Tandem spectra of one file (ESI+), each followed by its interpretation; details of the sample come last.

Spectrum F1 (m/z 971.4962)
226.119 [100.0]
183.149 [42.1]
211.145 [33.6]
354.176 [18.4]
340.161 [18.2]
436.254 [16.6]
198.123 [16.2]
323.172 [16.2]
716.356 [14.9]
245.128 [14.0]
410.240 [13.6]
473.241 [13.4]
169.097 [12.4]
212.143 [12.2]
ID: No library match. Formula: undetermined. It comes off at 5.0 min.

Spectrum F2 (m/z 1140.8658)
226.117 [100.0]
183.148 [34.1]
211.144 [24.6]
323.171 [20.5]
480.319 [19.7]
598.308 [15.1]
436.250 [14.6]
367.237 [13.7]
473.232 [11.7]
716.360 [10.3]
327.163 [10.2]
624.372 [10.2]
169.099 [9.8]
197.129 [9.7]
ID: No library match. Formula: undetermined. It comes off at 5.1 min.

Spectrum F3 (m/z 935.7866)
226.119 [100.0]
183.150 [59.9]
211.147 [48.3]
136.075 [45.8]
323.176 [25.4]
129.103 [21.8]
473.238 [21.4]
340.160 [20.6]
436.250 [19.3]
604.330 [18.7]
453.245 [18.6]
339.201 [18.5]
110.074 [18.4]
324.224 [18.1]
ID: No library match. Formula: undetermined. It comes off at 5.1 min.

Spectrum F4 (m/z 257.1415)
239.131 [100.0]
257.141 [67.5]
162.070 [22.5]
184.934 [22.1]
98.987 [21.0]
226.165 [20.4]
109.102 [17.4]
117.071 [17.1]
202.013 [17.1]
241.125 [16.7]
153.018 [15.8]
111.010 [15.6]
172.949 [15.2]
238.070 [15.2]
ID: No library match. Candidate ion formulas, none certain: C12H22N2O2P+ 0.11. Mass differences fit H2O to 239.131. Low-mass fragments fit 109.102 C8H13+. It comes off at 6.9 min.

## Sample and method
Source: Homo sapiens
Mass spectrometer: maXis
Study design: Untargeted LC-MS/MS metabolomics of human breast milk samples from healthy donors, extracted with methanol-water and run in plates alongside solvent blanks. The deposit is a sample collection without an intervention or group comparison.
Method: positive ESI, C18 RP-UPLC, maXis Impact, 10 uL injection
Clinical group: healthy
Material: breast milk
Extract: methanol-water (4:1)
